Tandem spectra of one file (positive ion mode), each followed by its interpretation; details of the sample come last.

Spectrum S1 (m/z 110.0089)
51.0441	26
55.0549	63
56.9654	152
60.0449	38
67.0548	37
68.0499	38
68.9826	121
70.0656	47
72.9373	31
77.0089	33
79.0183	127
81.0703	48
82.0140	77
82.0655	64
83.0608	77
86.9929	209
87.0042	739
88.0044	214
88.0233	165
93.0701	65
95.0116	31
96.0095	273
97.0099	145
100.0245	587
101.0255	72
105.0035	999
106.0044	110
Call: Probably not a sample metabolite as such: magnesium adduct ion, MgC3H4NO2+. Estimated probability 0.88. RT 165 s.

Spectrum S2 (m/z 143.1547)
55.0547	18
56.0500	257	C3H6N+ (C5H13N lost)
56.9653	19
58.0656	28
70.0655	176	C4H8N+ (C4H11N lost)
71.0607	34
71.0688	12
72.0811	158	C4H10N+ (C4H9N lost)
79.0182	13
82.0653	25
84.0683	66
84.9599	999
85.0762	65	C4H9N2+ (C4H10 lost)
86.0965	24
91.8908	15
97.0078	14
97.0762	11
98.0603	21
98.0966	23
99.0919	55	C5H11N2+ (C3H8 lost)
100.0394	37
100.1122	462	C6H14N+ (C2H5N lost)
101.1156	33
102.9704	235
113.1077	17
114.1154	526
115.1189	39
115.1228	10
116.9721	19
120.0239	122
120.9812	131
122.0196	58
125.9867	37
138.9919	18
143.1546	86	precursor
Call: Likely formula C8H18N2 ([M+H]+, ion C8H19N2+). Estimated probability 0.72. RT 166 s.

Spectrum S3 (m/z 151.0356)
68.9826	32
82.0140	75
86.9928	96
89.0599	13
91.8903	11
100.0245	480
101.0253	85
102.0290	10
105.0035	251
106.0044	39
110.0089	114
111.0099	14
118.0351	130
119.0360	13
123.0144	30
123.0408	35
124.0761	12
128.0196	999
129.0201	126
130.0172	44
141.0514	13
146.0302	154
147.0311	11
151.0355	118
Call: Probably not a sample metabolite as such: magnesium adduct ion, MgC5H7N2O2+. Estimated probability 0.79. RT 168 s.

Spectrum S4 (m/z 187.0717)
56.0500	141	C3H6N+
58.0656	94	C3H8N+
70.0655	38	C4H8N+
72.0810	11
74.0603	12
84.0684	10
85.0762	10
90.0551	13
97.0761	12
99.0919	12
102.0551	935	C4H8NO2+ (C3H3NO2 lost)
109.0651	12
114.0553	28
116.0711	11
118.0654	30
130.0503	16
130.0742	23
131.0819	11
132.0659	22
142.0741	14
143.0819	58	C6H11N2O2+ (CO2 lost)
144.0812	34
145.0975	23
146.0604	170
160.0608	16
170.0603	9
171.0767	10
187.0719	999	precursor
Call: Tentative composition C7H11N2O4+. Estimated probability 0.60. RT 168 s.
Candidates for C7H11N2O4 [M]+, with the chance of each: O=C(O)C[N+]1(CC(=O)O)C=NCC1: 0.11; not listed: 0.89

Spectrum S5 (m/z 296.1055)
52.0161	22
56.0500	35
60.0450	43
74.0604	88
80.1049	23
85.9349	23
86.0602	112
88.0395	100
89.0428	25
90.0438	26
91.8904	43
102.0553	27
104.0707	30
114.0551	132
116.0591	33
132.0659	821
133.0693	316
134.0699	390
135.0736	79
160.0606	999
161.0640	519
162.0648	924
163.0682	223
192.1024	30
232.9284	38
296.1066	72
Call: Low-mass fragments fit 132.0659 C5H10NO3+, 114.0551 C5H8NO2+, 88.0395 C3H6NO2+, 86.0602 C4H8NO+, 74.0604 C3H8NO+. RT 171 s.

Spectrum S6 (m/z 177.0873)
56.0500	282	C3H6N+
58.0656	20
88.0217	10
91.0543	14
102.0551	999	C4H8NO2+ (C2H5NO2 lost)
103.0585	47
117.0701	13
119.0494	46
128.9511	11
130.0502	13
131.0819	84	C5H11N2O2+ (CH2O2 lost)
132.0660	22
159.0767	37
160.0606	35
177.0874	108	precursor
Call: Likely Ethylenediaminediacetic acid, O=C(O)CNCCNCC(=O)O (C6H12N2O4, [M+H]+). Class: Carboxylic acids and derivatives. Estimated probability 0.72. RT 171 s.
Candidates for C6H12N2O4 [M+H]+, with the chance of each: Ethylenediaminediacetic acid, O=C(O)CNCCNCC(=O)O: 0.72; 2-[2-aminoethyl(carboxymethyl)amino]acetic acid, NCCN(CC(=O)O)CC(=O)O: 0.11; not listed: 0.17

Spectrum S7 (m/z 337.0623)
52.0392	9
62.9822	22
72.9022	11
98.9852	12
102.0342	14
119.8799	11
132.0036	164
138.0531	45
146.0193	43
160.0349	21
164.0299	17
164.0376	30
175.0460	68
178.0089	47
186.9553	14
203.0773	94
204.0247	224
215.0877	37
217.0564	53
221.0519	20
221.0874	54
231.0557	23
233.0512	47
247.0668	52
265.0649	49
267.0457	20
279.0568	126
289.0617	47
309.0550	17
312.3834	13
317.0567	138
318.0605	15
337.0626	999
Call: Neutral losses: HF to 317.0567. Low-mass fragments fit 102.0342 C7H4N+. RT 172 s.

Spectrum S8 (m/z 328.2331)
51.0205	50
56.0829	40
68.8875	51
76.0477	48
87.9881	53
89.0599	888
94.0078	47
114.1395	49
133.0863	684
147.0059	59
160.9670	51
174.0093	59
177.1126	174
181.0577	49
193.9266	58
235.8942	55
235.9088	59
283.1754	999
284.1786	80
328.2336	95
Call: Neutral losses: C2H7N to 283.1754. Low-mass fragments fit 89.0599 C4H9O2+. Commonly read as 89.0599 (polyethylene glycol unit), though other structures fit. RT 174 s.

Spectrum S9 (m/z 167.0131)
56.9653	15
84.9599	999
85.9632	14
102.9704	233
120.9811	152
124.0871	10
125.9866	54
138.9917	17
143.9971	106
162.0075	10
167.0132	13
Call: Reads as inorganic or metal-containing ion. Estimated probability 0.80. RT 175 s.

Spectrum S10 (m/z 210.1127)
60.0813	104	C3H10N+
62.9922	41
69.0703	59	C5H9+
73.0288	51	C3H5O2+
96.0445	179	C5H6NO+
97.1269	41
109.0651	56	C7H9O+
139.0849	38
146.0302	81
150.0666	47
151.0393	123	C8H7O3+ (C3H9N lost)
151.1126	47	C10H15O+ (CHNO2 lost)
167.1546	73
168.0771	440
181.8328	42
192.1024	70	C11H14NO2+ (H2O lost)
210.1129	999	precursor
Call: Likely formula C11H15NO3 ([M+H]+, ion C11H16NO3+). Estimated probability 0.79. RT 175 s.
Candidates for C11H15NO3 [M+H]+, with the chance of each: CC(C)NCC(=O)c1ccc(O)c(O)c1: 0.16; not listed: 0.84

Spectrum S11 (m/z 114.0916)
55.0548	47	C4H7+ (C2H5NO lost)
56.0499	7
57.0340	6
58.0656	19	C3H8N+ (C3H4O lost)
67.0295	6
67.0546	9
68.0498	20	C4H6N+ (C2H6O lost)
69.0451	7
69.0703	50	C5H9+ (CH3NO lost)
70.0655	47	C4H8N+ (C2H4O lost)
71.0294	47
71.0859	7
72.0281	8
72.0811	367	C4H10N+ (C2H2O lost)
72.9374	41
73.0471	114
74.0505	7
74.0967	15
75.0444	6
79.0212	10
79.0545	53	C6H7+ (H2O + NH3 lost)
80.0345	10
85.0762	21
86.0601	12
86.0796	6
90.9478	21
91.0575	381
92.0570	18
92.0608	14
93.0368	10
96.0809	81	C6H10N+ (H2O lost)
97.0650	26	C6H9O+ (NH3 lost)
97.0843	9
98.0966	19
108.9585	8
114.0916	999	precursor
Call: Likely formula C6H11NO ([M+H]+, ion C6H12NO+). Estimated probability 0.80. RT 177 s.

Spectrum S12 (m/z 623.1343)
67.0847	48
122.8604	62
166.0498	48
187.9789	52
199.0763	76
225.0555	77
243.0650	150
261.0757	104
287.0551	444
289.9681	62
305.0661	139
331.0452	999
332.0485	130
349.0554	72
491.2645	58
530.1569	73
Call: Ranked ion formulas (unconfirmed): C19H32N2O19P+ 0.12. RT 177 s.

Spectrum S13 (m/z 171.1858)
69.0703	14
72.0448	37
72.0811	105	C4H10N+ (C6H13N lost)
79.0546	15
81.0701	17
84.9598	27
86.0840	24
86.0965	43	C5H12N+ (C5H11N lost)
88.9527	94
89.0711	66
91.8909	30
93.0700	28
100.1122	999	C6H14N+ (C4H9N lost)
101.1156	82
106.9633	19
107.0858	24
109.0648	15
109.1012	25
111.0806	33
113.1075	72	C6H13N2+ (C4H10 lost)
122.0195	21
125.0965	29
125.9615	16
126.0916	24
128.1437	57	C8H18N+ (C2H5N lost)
130.0174	16
130.9668	33
137.0600	15
142.1468	355
143.1503	34
148.0188	15
148.9771	44
149.9618	18
150.0145	22
153.0914	17
171.1857	117	precursor
Call: Likely formula C10H22N2 ([M+H]+, ion C10H23N2+). Estimated probability 0.87. RT 180 s.
Candidates for C10H22N2 [M+H]+, with the chance of each: N,N,N',N'-tetraethylethene-1,2-diamine, CCN(C=CN(CC)CC)CC: 0.15; not listed: 0.85

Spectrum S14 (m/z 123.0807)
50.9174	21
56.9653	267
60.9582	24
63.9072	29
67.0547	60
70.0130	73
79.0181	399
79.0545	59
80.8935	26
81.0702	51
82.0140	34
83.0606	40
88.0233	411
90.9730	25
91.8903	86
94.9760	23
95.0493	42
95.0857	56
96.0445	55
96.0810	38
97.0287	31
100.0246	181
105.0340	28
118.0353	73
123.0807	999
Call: Likely formula C8H10O ([M+H]+, ion C8H11O+). RT 180 s.

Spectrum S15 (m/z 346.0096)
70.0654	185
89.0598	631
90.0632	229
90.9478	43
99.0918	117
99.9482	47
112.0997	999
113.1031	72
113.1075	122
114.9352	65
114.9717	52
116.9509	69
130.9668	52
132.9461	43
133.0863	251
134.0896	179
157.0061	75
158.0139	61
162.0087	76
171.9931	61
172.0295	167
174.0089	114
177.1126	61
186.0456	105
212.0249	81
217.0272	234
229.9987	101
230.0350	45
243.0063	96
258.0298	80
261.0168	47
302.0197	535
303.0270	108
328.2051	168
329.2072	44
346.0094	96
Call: Neutral losses: CO2 to 302.0197. Low-mass fragments fit 133.0863 C6H13O3+, 113.1075 C6H13N2+, 99.0918 C5H11N2+, 89.0598 C4H9O2+, 70.0654 C4H8N+. Commonly read as 133.0863 (polyethylene glycol unit), 89.0598 (polyethylene glycol unit), 70.0654 (proline immonium), though other structures fit. RT 181 s.

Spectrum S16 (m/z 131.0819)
56.0500	296	C3H6N+ (C2H5NO2 lost)
57.0704	140	C4H9+ (CH2N2O2 lost)
58.0656	143	C3H8N+ (C2H3NO2 lost)
60.0448	68	C2H6NO+ (C3H5NO lost)
70.0655	32
72.0686	128
72.0810	75	C4H10N+ (CHNO2 lost)
72.9374	23
73.0651	29
74.0238	19
74.0604	110	C3H8NO+ (C2H3NO lost)
74.0967	218
84.0810	50
85.0762	331	C4H9N2+ (CH2O2 lost)
86.0601	55	C4H8NO+ (CH3NO lost)
86.0966	442
87.0042	95
87.0918	83	C4H11N2+ (CO2 lost)
88.0394	188	C3H6NO2+ (C2H5N lost)
88.0758	105	C4H10NO+ (HNCO lost)
91.8896	22
91.8920	38
99.0033	34
100.0395	64	C4H6NO2+ (CH5N lost)
101.0711	33
102.0551	886	C4H8NO2+ (CH3N lost)
103.0584	26
107.9507	23
113.0714	22
113.9641	59
114.0552	56	C5H8NO2+ (NH3 lost)
114.0916	83
115.1232	21
122.0194	58
125.9615	28
131.0819	999	precursor
Call: Likely formula C5H10N2O2 ([M+H]+, ion C5H11N2O2+). Estimated probability 0.88. RT 182 s.
Candidates for C5H10N2O2 [M+H]+, with the chance of each: 2-imidazolidin-1-ylacetic acid, O=C(O)CN1CCNC1: 0.26; not listed: 0.74

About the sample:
Source: Rattus norvegicus
Acquired on: Q Exactive
This injection: sex: female
Dataset: Nicotine Feeding Response Metabolomics
Accession: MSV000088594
